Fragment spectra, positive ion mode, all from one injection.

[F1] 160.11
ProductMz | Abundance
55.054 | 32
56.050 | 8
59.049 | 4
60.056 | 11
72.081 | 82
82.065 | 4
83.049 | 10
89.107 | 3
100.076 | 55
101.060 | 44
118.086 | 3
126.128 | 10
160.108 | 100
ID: Small ions: 101.060 C5H9O2+, 72.081 C4H10N+, 55.054 C4H7+. No formula scored well. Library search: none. Eluted at 12.2 min.

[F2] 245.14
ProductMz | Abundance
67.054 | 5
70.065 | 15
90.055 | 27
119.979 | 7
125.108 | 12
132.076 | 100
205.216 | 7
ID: Small ions: 125.108 C7H13N2+, 70.065 C4H8N+, 67.054 C5H7+. No formula scored well. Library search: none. Eluted at 12.2 min.

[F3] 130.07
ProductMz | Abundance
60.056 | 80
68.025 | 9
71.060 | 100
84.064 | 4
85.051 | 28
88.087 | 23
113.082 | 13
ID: No formula scored well. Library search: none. Eluted at 12.2 min.

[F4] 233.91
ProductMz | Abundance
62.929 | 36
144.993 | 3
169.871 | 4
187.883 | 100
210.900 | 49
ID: Reads as inorganic or metal-containing ion. Estimated probability 0.80. Eluted at 12.2 min.

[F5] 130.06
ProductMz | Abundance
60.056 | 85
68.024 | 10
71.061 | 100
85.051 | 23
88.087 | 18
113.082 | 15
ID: Small ions: 71.061 C3H7N2+, 68.024 C2H2N3+. No formula scored well. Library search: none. Eluted at 12.2 min.

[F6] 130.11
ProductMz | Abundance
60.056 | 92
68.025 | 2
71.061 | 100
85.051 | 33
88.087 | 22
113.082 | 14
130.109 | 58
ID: Small ions: 113.082 C4H9N4+, 88.087 C3H10N3+, 71.061 C3H7N2+. No formula scored well. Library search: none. Eluted at 12.2 min.

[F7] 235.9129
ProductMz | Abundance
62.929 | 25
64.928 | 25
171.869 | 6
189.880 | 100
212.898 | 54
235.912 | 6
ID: Reads as inorganic or metal-containing ion. Estimated probability 0.80. Eluted at 12.2 min.

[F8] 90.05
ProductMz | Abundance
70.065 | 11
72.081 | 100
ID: No formula scored well. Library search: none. Eluted at 12.2 min.

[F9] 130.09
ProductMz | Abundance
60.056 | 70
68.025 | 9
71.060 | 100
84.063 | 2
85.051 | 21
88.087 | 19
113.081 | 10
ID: No formula scored well. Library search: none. Eluted at 12.1 min.

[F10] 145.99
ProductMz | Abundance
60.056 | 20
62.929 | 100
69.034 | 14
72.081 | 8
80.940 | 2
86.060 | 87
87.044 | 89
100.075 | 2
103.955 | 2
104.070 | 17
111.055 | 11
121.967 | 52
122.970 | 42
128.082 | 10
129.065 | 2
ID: Reads as inorganic or metal-containing ion. This scan alone may not settle the call. Estimated probability 0.78. Eluted at 12.2 min.

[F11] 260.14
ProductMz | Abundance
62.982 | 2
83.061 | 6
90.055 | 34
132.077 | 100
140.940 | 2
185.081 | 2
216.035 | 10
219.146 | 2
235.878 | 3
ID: Small ions: 90.055 C3H8NO2+, 83.061 C4H7N2+. No formula scored well. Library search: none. Eluted at 12.2 min.

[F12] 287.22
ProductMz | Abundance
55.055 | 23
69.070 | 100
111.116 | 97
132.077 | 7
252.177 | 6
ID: Small ions: 111.116 C8H15+, 69.070 C5H9+, 55.055 C4H7+. No formula scored well. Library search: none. Eluted at 12.2 min.

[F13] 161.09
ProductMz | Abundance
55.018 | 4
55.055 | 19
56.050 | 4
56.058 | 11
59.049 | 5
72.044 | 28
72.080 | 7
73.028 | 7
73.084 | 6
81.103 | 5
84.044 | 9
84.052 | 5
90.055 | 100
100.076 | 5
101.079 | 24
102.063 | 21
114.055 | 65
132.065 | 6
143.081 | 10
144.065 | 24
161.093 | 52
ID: Small ions: 144.065 C6H10NO3+, 143.081 C6H11N2O2+, 90.055 C3H8NO2+. No formula scored well. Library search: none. Eluted at 12.2 min.

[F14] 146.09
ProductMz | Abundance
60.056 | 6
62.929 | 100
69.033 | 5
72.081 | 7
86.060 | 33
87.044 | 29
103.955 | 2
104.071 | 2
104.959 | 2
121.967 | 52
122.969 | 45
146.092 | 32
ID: No formula scored well. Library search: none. Eluted at 12.2 min.

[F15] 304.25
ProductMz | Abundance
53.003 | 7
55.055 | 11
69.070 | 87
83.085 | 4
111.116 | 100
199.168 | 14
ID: Small ions: 111.116 C8H15+, 69.070 C5H9+, 55.055 C4H7+. No formula scored well. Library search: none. Eluted at 12.2 min.

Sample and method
Sample origin: Homo sapiens
MS platform: Q Exactive
Preparation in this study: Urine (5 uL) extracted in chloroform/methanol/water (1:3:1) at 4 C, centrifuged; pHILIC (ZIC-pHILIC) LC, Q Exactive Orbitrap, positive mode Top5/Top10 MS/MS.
Sample metadata: material: urine; extract: chloroform/methanol/water (1:3:1); clinical group: resistant hypertension patients; method: pHILIC, Q Exactive, positive mode MS/MS; smoking: NonSmoker
Title: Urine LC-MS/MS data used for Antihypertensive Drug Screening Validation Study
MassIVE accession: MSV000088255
